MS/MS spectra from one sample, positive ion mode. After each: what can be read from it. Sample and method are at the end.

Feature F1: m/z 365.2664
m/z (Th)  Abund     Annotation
69.0701   0.04      C5H9+
81.0700   0.17      C6H9+
83.0856   0.03      C6H11+
93.0698   0.06      C7H9+
95.0855   0.23      C7H11+
105.0698  0.07      C8H9+
107.0855  0.10      C8H11+
109.1012  0.10      C8H13+
119.0855  0.07      C9H11+
121.1011  0.09
123.0805  0.05      C8H11O+
123.1167  0.08      C9H15+
131.0858  0.03      C10H11+
133.1011  0.07      C10H13+
135.1166  0.07      C10H15+
137.1323  0.07      C10H17+
145.1010  0.06      C11H13+
147.1167  0.07      C11H15+
149.1324  0.09      C11H17+
159.1168  0.11      C12H15+
161.1324  0.14      C12H17+
163.1482  0.04      C12H19+
173.1325  0.09      C13H17+
175.1480  0.04      C13H19+
185.1325  0.04      C14H17+
187.1482  0.05      C14H19+
199.1479  0.04      C15H19+
201.1641  0.04
203.1793  0.03
213.1637  0.06
215.1796  0.04
227.1793  0.07      C17H23+
231.0650  0.07
241.1951  0.03      C18H25+
309.1118  0.16
365.2664  1.00      C20H38NaO4+ (precursor)
Interpretation: Probably MG 17:1, C20H38O4, as [M+Na]+. Another ion of the same compound would help confirm this. tR 6.6 min.

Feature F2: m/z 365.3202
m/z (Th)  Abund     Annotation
67.0546   0.14      C5H7+
69.0702   0.14      C5H9+
81.0700   0.54      C6H9+
93.0699   0.21      C7H9+
95.0855   0.63      C7H11+
105.0334  0.13
105.0698  0.22      C8H9+
107.0855  0.32      C8H11+
109.1011  0.39      C8H13+
119.0855  0.22      C9H11+
121.1012  0.24
123.0804  0.15
123.1167  0.24      C9H15+
131.0855  0.11      C10H11+
133.1011  0.23      C10H13+
135.0803  0.11
135.1167  0.22      C10H15+
137.1324  0.19      C10H17+
145.1011  0.16      C11H13+
147.1166  0.20      C11H15+
149.1325  0.23      C11H17+
159.1168  0.30      C12H15+
161.1324  0.34      C12H17+
163.1481  0.13      C12H19+
173.1324  0.21      C13H17+
175.1478  0.12      C13H19+
187.1480  0.16      C14H19+
189.1635  0.12      C14H21+
201.1634  0.11      C15H21+
213.1636  0.15      C16H21+
215.1794  0.12      C16H23+
227.1791  0.18      C17H23+
231.0652  0.23
249.0756  0.13
309.1118  0.62
365.3197  1.00      C27H41+ (precursor)
Interpretation: Likely formula C27H44O2 ([M+H-2H2O]+, ion C27H41+). tR 6.6 min.

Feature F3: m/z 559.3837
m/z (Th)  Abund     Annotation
55.0546   0.02
67.0545   0.06      C5H7+
69.0700   0.02
71.0494   0.09      C4H7O+
81.0700   0.05      C6H9+
83.0856   0.02
89.0236   0.02
93.0697   0.02
95.0491   0.10      C6H7O+
95.0855   0.05      C7H11+
97.1012   0.05      C7H13+
99.0804   0.25      C6H11O+
107.0855  0.03
109.1010  0.03
113.0596  0.42      C6H9O2+
117.0546  0.16      C5H9O3+
121.1010  0.04
125.0960  0.12      C8H13O+
141.0909  1.00      C8H13O2+
143.1067  0.06      C8H15O2+
159.1015  0.24      C8H15O3+
163.1480  0.09      C12H19+
187.1479  0.05      C14H19+
205.1586  0.04
223.1689  0.05      C14H23O2+
241.1790  0.02
283.1901  0.26      C16H27O4+
331.0936  0.02
333.1077  0.02
349.1044  0.06
351.1197  0.03
473.2293  0.04
541.2944  0.03
Interpretation: Best ion formula, uncertain: C30H55O9+. Another ion of the same compound would help confirm this. tR 6.6 min.

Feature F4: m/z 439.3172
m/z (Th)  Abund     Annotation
69.0702   0.05      C5H9+
70.0654   1.00      C4H8N+
81.0700   0.08      C6H9+
83.0857   0.03
93.0699   0.06      C7H9+
95.0855   0.14      C7H11+
105.0334  0.03
105.0698  0.04
107.0855  0.11      C8H11+
109.1012  0.13      C8H13+
119.0855  0.08      C9H11+
121.1012  0.11
123.1167  0.06      C9H15+
133.1012  0.08      C10H13+
135.1168  0.08      C10H15+
137.1324  0.03
145.1012  0.05      C11H13+
147.1168  0.07      C11H15+
149.1324  0.06      C11H17+
159.1168  0.06      C12H15+
161.1326  0.06      C12H17+
163.1477  0.03
171.1169  0.03
173.1325  0.05      C13H17+
175.1483  0.05      C13H19+
177.1636  0.03
187.1480  0.05      C14H19+
189.1636  0.06      C14H21+
191.1791  0.04      C14H23+
201.1634  0.05      C15H21+
203.1796  0.04      C15H23+
215.1793  0.04
217.1947  0.03
308.2584  0.29      C19H34NO2+
336.2533  0.13      C20H34NO3+
421.3493  0.06
Interpretation: Best ion formula, uncertain: C24H43N2O5+. Another ion of the same compound would help confirm this. tR 6.6 min.

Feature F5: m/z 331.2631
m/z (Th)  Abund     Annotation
55.0547   0.12      C4H7+
67.0545   0.13      C5H7+
69.0701   0.19      C5H9+
79.0543   0.09      C6H7+
81.0700   0.79      C6H9+
83.0856   0.13      C6H11+
93.0699   0.45      C7H9+
95.0855   0.66      C7H11+
97.1012   0.12      C7H13+
105.0698  0.24      C8H9+
107.0855  0.79      C8H11+
109.1012  0.58      C8H13+
119.0855  0.29      C9H11+
121.1011  0.65
123.1167  0.34      C9H15+
133.1011  0.30      C10H13+
135.1167  0.61      C10H15+
137.1324  0.09      C10H17+
147.1167  0.35      C11H15+
149.1324  1.00      C11H17+
159.1169  0.10      C12H15+
161.1324  0.41      C12H17+
163.1480  0.50      C12H19+
167.1066  0.09      C10H15O2+
175.1480  0.20      C13H19+
177.1637  0.12      C13H21+
181.1224  0.08      C11H17O2+
189.1637  0.21      C14H21+
191.1792  0.11      C14H23+
203.1793  0.11      C15H23+
207.1377  0.09      C13H19O2+
217.1950  0.29      C16H25+
221.1535  0.10      C14H21O2+
271.2419  0.11      C20H31+
275.2005  0.08      C18H27O2+
331.2629  0.89      C22H35O2+ (precursor)
Interpretation: Tentatively the lipid FA 22:4;O (C22H36O3, [M+H-H2O]+). tR 6.7 min.

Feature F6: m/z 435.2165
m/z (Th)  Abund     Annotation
55.0547   0.03
69.0702   0.11      C5H9+
81.0700   0.03
83.0857   0.04      C6H11+
95.0854   0.02
105.0335  0.10      C7H5O+
111.1169  0.03
233.0445  0.51      C12H9O5+
247.0597  0.03
251.0550  0.26
311.0913  1.00      C18H15O5+
325.1072  0.07      C19H17O5+
337.1070  0.04
379.1537  0.03
435.2162  0.16      C27H31O5+ (precursor)
Interpretation: Best ion formula, uncertain: C27H31O5+. tR 6.6 min.

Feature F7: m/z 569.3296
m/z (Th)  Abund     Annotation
81.0700   0.10      C6H9+
87.0441   0.02
93.0700   0.01
95.0855   0.15      C7H11+
99.0805   0.06      C6H11O+
105.0335  0.03      C7H5O+
107.0852  0.01
109.1010  0.01
121.1008  0.01
123.0803  0.13      C8H11O+
127.0367  0.11      C4H8NaO3+
135.1165  0.01
139.0385  0.01
141.0908  0.12      C8H13O2+
149.1321  0.01
153.0541  0.03      C8H9O3+
159.1013  0.01
163.0730  0.04      C8H12NaO2+
167.1044  0.01
181.0835  0.11      C8H14NaO3+
199.0944  0.01
211.1298  0.02
223.0942  0.05      C10H16NaO4+
263.1976  0.02
267.1204  0.10      C12H20NaO5+
307.1882  0.14      C16H28NaO4+
321.1671  0.21      C16H26NaO5+
323.1829  0.04      C16H28NaO5+
339.1765  0.02
351.2148  0.03      C18H32NaO5+
381.1883  0.07      C18H30NaO7+
411.2346  0.56      C20H36NaO7+
425.2141  0.05      C20H34NaO8+
465.2825  0.22      C24H42NaO7+
509.3060  0.02
569.3276  1.00      C28H50NaO10+ (precursor)
Interpretation: Best ion formula, uncertain: C28H50NaO10+. This spectrum alone may not be enough to confirm it. tR 6.6 min.

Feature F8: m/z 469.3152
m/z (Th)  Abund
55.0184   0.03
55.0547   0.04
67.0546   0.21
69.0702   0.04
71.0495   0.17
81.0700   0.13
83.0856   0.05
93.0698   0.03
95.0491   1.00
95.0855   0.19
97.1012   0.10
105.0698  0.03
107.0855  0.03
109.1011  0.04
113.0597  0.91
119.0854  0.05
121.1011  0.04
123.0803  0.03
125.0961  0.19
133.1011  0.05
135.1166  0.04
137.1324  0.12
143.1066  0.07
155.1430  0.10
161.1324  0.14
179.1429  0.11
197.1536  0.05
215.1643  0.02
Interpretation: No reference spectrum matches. Tentative formulas, best first: C26H45O7+ 0.78. Under C26H45O7+: peaks explained: 197.1536 C12H21O2+, 179.1429 C12H19O+, 161.1324 C12H17+, 155.1430 C10H19O+, 143.1066 C8H15O2+, 137.1324 C10H17+, 133.1011 C10H13+, 125.0961 C8H13O+, 119.0854 C9H11+, 113.0597 C6H9O2+, 97.1012 C7H13+, 95.0855 C7H11+, 95.0491 C6H7O+, 83.0856 C6H11+, 81.0700 C6H9+, 71.0495 C4H7O+, 67.0546 C5H7+, 55.0547 C4H7+. tR 6.6 min.

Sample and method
Source given for the study: environmental samples
Acquired on: Q Exactive
Run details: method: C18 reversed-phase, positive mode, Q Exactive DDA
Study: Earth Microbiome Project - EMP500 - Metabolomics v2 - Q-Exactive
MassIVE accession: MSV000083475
